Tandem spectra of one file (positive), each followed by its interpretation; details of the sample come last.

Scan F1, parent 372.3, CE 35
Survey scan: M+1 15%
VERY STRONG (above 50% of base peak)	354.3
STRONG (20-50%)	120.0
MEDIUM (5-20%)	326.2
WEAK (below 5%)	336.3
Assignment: Ion formula probably C21H42NO4+. Elutes at 6024 s.

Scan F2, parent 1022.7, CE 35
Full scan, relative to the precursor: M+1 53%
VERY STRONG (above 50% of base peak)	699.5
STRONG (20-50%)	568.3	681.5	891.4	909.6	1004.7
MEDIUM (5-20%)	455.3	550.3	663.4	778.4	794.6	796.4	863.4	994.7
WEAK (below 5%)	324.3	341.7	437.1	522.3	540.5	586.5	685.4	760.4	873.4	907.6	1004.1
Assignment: Ion formula probably C52H92N7O13+. A better scan would help confirm this. Elutes at 6028 s.

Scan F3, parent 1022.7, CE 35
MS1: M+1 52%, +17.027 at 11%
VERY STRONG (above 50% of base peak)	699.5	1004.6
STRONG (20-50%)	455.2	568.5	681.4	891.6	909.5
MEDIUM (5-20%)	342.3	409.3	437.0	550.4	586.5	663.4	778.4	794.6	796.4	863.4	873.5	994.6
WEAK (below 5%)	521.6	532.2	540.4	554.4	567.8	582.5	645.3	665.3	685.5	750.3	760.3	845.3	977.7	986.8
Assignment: Ion formula probably C52H92N7O13+. A better scan would help confirm this. Elutes at 6030 s.

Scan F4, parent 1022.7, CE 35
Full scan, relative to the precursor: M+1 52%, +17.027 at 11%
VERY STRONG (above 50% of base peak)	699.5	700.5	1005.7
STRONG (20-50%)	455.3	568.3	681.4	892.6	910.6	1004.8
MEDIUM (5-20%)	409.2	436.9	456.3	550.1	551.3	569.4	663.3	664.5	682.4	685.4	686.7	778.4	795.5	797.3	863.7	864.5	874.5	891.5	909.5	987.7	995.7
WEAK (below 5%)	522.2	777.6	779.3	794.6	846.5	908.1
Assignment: Ion formula probably C52H92N7O13+. Elutes at 6030 s.

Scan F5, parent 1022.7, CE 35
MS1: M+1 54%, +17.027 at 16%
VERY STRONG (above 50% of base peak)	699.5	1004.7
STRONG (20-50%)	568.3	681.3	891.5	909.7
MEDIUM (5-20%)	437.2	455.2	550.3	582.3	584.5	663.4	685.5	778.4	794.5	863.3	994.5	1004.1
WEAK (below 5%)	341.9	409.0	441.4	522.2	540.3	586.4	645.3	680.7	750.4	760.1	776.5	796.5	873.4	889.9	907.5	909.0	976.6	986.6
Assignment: Ion formula probably C52H92N7O13+. A better scan would help confirm this. Elutes at 6032 s.

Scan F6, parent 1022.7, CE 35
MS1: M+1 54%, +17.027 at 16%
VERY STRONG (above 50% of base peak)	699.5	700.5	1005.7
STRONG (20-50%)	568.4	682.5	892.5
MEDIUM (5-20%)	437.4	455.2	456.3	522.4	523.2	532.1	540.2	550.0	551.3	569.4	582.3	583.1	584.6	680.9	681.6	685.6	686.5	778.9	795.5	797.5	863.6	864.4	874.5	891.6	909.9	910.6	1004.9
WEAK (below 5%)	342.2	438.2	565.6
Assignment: Ion formula probably C52H92N7O13+. A better scan would help confirm this. Elutes at 6032 s.

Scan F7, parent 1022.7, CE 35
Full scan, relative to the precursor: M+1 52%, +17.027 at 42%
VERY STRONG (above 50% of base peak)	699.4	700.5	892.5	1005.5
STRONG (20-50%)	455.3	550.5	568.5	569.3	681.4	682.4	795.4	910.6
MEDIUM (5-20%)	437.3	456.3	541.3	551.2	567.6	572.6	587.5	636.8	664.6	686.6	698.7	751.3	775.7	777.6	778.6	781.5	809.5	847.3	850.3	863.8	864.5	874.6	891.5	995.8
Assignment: Likely formula C52H91N7O13 ([M+H]+, ion C52H92N7O13+). Elutes at 6036 s.

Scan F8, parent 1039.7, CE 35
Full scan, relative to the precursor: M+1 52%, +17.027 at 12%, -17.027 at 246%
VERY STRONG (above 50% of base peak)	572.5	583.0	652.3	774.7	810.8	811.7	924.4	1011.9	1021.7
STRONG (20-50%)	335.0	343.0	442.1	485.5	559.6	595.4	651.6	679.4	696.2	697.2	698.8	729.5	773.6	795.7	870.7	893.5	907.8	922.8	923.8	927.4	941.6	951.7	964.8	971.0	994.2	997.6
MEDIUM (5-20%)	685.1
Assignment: Ion formula probably C52H95N8O13+. Another ion of the same compound would help confirm this. Elutes at 6037 s.

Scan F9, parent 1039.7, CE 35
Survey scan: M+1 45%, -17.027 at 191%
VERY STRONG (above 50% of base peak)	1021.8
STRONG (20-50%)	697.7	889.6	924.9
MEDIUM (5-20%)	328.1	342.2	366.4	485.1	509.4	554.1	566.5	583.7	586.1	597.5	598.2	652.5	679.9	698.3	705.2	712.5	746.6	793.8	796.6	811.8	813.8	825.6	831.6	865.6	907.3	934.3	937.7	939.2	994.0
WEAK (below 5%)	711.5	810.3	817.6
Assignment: Ion formula probably C52H95N8O13+. Another ion of the same compound would help confirm this. Elutes at 6039 s.

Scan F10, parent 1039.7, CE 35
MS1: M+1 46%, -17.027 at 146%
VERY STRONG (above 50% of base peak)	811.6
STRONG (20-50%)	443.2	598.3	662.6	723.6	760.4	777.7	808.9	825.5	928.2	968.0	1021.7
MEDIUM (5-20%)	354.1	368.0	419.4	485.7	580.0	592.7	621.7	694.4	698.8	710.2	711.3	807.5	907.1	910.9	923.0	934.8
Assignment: Ion formula probably C52H95N8O13+. Another ion of the same compound would help confirm this. Elutes at 6040 s.

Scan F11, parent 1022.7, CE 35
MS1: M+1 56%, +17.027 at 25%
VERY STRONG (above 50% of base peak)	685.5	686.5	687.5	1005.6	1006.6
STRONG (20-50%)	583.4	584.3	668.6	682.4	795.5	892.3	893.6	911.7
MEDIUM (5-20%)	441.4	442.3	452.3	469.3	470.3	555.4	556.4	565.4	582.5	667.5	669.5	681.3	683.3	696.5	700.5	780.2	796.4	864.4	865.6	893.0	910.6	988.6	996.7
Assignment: Ion formula probably C52H92N7O13+. A better scan would help confirm this. Elutes at 6046 s.

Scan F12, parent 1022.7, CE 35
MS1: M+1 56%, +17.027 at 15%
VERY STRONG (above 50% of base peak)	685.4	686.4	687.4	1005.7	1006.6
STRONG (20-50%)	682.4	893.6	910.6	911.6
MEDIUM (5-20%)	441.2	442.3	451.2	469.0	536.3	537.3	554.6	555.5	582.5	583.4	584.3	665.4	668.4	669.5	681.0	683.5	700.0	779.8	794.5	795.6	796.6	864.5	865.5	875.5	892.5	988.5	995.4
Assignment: Ion formula probably C52H92N7O13+. A better scan would help confirm this. Elutes at 6047 s.

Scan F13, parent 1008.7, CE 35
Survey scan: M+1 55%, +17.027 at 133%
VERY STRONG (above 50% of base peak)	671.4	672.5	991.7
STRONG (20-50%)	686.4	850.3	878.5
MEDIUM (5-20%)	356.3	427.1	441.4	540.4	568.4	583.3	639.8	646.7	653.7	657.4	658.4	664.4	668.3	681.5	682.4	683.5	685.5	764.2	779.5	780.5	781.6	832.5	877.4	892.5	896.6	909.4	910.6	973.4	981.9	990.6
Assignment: Ion formula probably C51H90N7O13+. Elutes at 6083 s.
Structure candidates for C51H89N7O13 [M+H]+, most likely first: 0.22 Surfactin A, CC(C)CCCCCCCC1CC(=O)NC(CCC(=O)O)C(=O)NC(CC(C)C)C(=O)NC(CC(C)C)C(=O)NC(C(C)C)C(=O)NC(CC(=O)O)C(=O)NC(CC(C)C)C(=O)NC(CC(C)C)C(=O)O1; 0.07 CCC(C)CCCCCCC1CC(=O)NC(CCC(=O)O)C(=O)NC(CC(C)C)C(=O)NC(CC(C)C)C(=O)NC(C(C)C)C(=O)NC(CC(=O)O)C(=O)NC(CC(C)C)C(=O)NC(CC(C)C)C(=O)O1; 0.71 something else

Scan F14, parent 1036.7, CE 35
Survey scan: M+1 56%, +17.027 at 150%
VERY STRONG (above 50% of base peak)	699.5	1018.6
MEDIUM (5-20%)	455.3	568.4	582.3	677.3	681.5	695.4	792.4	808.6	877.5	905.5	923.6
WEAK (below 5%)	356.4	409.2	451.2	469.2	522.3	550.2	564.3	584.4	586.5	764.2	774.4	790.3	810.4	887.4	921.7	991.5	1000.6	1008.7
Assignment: Ion formula probably C53H94N7O13+. Elutes at 6099 s.

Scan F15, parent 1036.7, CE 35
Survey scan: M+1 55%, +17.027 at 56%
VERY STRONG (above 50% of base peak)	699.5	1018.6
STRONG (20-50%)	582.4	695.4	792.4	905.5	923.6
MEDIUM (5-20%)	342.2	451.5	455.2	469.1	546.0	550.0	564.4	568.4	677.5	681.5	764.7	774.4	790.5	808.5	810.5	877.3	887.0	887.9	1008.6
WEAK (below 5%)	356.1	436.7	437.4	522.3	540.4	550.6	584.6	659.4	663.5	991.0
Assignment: Ion formula probably C53H94N7O13+. Elutes at 6101 s.

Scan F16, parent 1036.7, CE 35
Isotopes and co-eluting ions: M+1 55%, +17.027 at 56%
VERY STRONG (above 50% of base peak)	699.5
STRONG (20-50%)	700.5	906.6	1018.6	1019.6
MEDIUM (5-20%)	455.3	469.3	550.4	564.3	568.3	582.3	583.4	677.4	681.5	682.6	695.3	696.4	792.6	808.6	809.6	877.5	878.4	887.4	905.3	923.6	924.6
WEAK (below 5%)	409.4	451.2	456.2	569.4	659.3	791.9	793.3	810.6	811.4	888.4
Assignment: Ion formula probably C53H94N7O13+. Elutes at 6101 s.

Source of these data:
Listed for the study as a whole: food metagenome, blank sample
MS platform: LTQ-FT (Thermo Fisher Scientific)
Sample: food: Natto; organism: food metagenome
Project: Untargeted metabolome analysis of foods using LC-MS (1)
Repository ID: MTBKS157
